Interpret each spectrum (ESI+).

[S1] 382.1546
(69.0701,3)
(74.0715,7)
(81.0700,2)
(95.0854,2)
(182.0497,66)
(183.0527,5)
(194.0497,32)
(195.0524,3)
(250.1117,100) C11H16N5S+ (piece *n1cnc2c(NCC=C(C)C)nc(SC)nc21)
(251.1145,14)
(252.1072,4)
(293.2100,2)
(382.1542,39) C16H24N5O4S+ (precursor)
-> Likely CSc1nc(NCC=C(C)C)c2ncn(C3OC(CO)C(O)C3O)c2n1 (C16H23N5O4S, [M+H]+). Class: Purine nucleosides. RT 225 s.
Chance of each structure for C16H23N5O4S [M+H]+: 75% CSc1nc(NCC=C(C)C)c2ncn(C3OC(CO)C(O)C3O)c2n1 | 25% none of these

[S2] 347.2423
(67.0545,11) C5H7+
(81.0699,21) C6H9+
(93.0698,11) C7H9+
(95.0854,19) C7H11+
(107.0854,11) C8H11+
(109.1012,16) C8H13+
(121.1012,19) C9H13+
(133.1012,13) C10H13+
(145.1012,9) C11H13+
(147.1169,11) C11H15+
(153.0909,12) C9H13O2+
(167.1065,11) C10H15O2+
(257.1894,13) C18H25O+
(275.1997,70) C18H27O2+
(276.2030,18)
(293.2102,100) C18H29O3+
(294.2134,24)
(311.2205,10) C18H31O4+
-> Likely formula C18H34O6 ([M+H]+, ion C18H35O6+). Class: Fatty Acyls. RT 226 s.
Chance of each structure for C18H34O6 [M+H]+: 30% Phloionic acid, O=C(O)CCCCCCCC(O)C(O)CCCCCCCC(=O)O | 70% none of these

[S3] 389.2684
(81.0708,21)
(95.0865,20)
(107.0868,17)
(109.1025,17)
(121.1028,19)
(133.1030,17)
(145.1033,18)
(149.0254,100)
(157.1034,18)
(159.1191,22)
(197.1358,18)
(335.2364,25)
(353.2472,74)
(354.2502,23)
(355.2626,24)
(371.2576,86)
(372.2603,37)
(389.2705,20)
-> Ion formula C24H37O4+; adduct and structure open. This scan alone may not settle the call. RT 228 s.

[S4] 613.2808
(126.0220,56) C2H8NO3S+
(180.1019,29) C10H14NO2+
(181.1057,11)
(199.1483,8) C15H19+
(208.0639,16) C7H14NO4S+
(209.1325,18)
(213.1639,9) C16H21+
(227.1430,19) C16H19O+
(227.1829,8) C14H27S+
(319.2414,24)
(337.2519,53)
(338.2550,16)
(462.2671,100)
(463.2703,32)
(480.2776,38)
(481.2811,13)
(498.2887,17) C23H48NO6S2+
(499.2926,7)
-> [M+NH4]+ of C26H45NO10S2; a weak lead is 3-Sulfocholyltaurine, CC(CCC(=O)NCCS(=O)(=O)O)C1CCC2C3C(O)CC4CC(OS(=O)(=O)O)CCC4(C)C3CC(O)C12C or something close to it. Class: Steroids and steroid derivatives. RT 225 s.
Chance of each structure for C26H45NO10S2 [M+NH4]+: 28% 3-Sulfocholyltaurine, CC(CCC(=O)NCCS(=O)(=O)O)C1CCC2C3C(O)CC4CC(OS(=O)(=O)O)CCC4(C)C3CC(O)C12C | 14% CC(CCC(=O)NCCS(=O)(=O)O)C1CCC2C3C(OS(=O)(=O)O)CC4CC(O)CCC4(C)C3CC(O)C12C | 3% CC(CCC(=O)NCCS(=O)(=O)O)C1CCC2C3C(O)CC4CC(O)CCC4(C)C3CC(OS(=O)(=O)O)C12C (in silico) | 55% none of these

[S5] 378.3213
(67.0545,61) C5H7+
(69.0701,40) C5H9+
(81.0700,100) C6H9+
(83.0863,37) C6H11+
(93.0699,48) C7H9+
(95.0855,86) C7H11+
(105.0698,41) C8H9+
(107.0854,53) C8H11+
(109.1011,58) C8H13+
(119.0869,45) C9H11+
(121.1014,46) C9H13+
(131.0872,31)
(133.1015,49) C10H13+
(147.1185,36)
(157.1031,30)
(159.1185,31)
(279.2323,64) C18H31O2+
(361.2425,47)
-> Ion formula probably C20H44NO5+. RT 229 s.

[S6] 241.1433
(67.0545,26) C5H7+
(81.0700,22) C6H9+
(83.0492,29) C5H7O+
(93.0698,21) C7H9+
(95.0853,19) C7H11+
(107.0856,19) C8H11+
(109.1012,25) C8H13+
(111.0441,96) C6H7O2+
(111.0804,27) C7H11O+
(121.1010,22) C9H13+
(135.1169,46) C10H15+
(145.1011,24) C11H13+
(153.1274,94) C10H17O+
(163.1115,81) C11H15O+
(173.0962,18) C12H13O+
(181.1222,100) C11H17O2+
(191.1066,73) C12H15O2+
(227.1275,76) C12H19O4+
-> Likely formula C13H20O4 ([M+H]+, ion C13H21O4+). RT 232 s.
Chance of each structure for C13H20O4 [M+H]+: 9% methyl 7-(3-hydroxy-5-oxocyclopenten-1-yl)heptanoate, COC(=O)CCCCCCC1=CC(O)CC1=O | 9% methyl 7-(2,5-dioxocyclopentyl)heptanoate, COC(=O)CCCCCCC1C(=O)CCC1=O | 4% methyl 7-(2-methyl-5-oxo-2H-furan-4-yl)heptanoate, COC(=O)CCCCCCC1=CC(C)OC1=O | 4% methyl 7-(4-hydroxy-5-oxocyclopenten-1-yl)heptanoate, COC(=O)CCCCCCC1=CCC(O)C1=O | 74% none of these

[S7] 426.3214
(107.0854,12) C8H11+
(119.0855,7) C9H11+
(121.1011,7) C9H13+
(133.1012,10) C10H13+
(145.1012,8) C11H13+
(147.1168,12) C11H15+
(159.1165,10) C12H15+
(161.1322,12) C12H17+
(207.1379,9) C13H19O2+
(211.1480,7) C16H19+
(213.1637,8) C16H21+
(231.1740,8) C16H23O+
(247.1687,15)
(261.1842,15)
(355.2626,61) C24H35O2+
(356.2661,19)
(373.2733,100) C24H37O3+
(374.2767,33)
-> [M+NH4]+ of C24H40O5; probably cholic acid, CC(CCC(=O)O)C1CCC2C3C(O)CC4CC(O)CCC4(C)C3CC(O)C12C or a near isomer. Class: Steroids and steroid derivatives. RT 231 s.
Chance of each structure for C24H40O5 [M+NH4]+: 28% cholic acid, CC(CCC(=O)O)C1CCC2C3C(O)CC4CC(O)CCC4(C)C3CC(O)C12C | 16% Muricholic acid, CC(CCC(=O)O)C1CCC2C3C(O)C(O)C4CC(O)CCC4(C)C3CCC12C | 5% 1,3,12-Trihydroxycholan-24-oic acid, CC(CCC(=O)O)C1CCC2C3CCC4CC(O)CC(O)C4(C)C3CC(O)C12C | 4% avicholic acid, CC(CCC(=O)O)C1C(O)CC2C3C(O)CC4CC(O)CCC4(C)C3CCC21C | 4% 6a,12a-Dihydroxylithocholic acid, CC(CCC(=O)O)C1CCC2C3CC(O)C4CC(O)CCC4(C)C3CC(O)C12C | 43% none of these

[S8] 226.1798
(69.0701,26) C5H9+
(81.0700,28) C6H9+
(83.0855,20) C6H11+
(95.0853,24) C7H11+
(111.0439,21) C6H7O2+
(121.1012,20) C9H13+
(132.1096,26)
(153.1274,26) C10H17O+
(163.1116,23) C11H15O+
(174.1565,49)
(177.1059,22)
(180.1745,34) C12H22N+
(181.1222,22) C11H17O2+
(186.1116,30)
(188.1542,35)
(195.1143,59)
(208.1697,36) C13H22NO+
(226.1801,100) C13H24NO2+ (precursor)
-> Ion formula C13H24NO2+; adduct and structure open. This scan alone may not settle the call. RT 230 s.

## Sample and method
Species: Mus musculus
Mass spectrometer: Q-Exactive
Preparation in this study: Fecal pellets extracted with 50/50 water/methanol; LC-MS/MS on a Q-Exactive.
Genotype: LDLR knockout
Cage: 11
Setting: On counter
Medium: high-fat diet
Extract: 50/50 water/methanol
Material: feces
Latitude and longitude as deposited: 32.84 N, 117.26 W
Treatment: room air control
Time: collection 1
Dose: 4 weeks
Project: Mouse Fecal Metabolites
Tags: Mouse, Fecal, Feces
Accession: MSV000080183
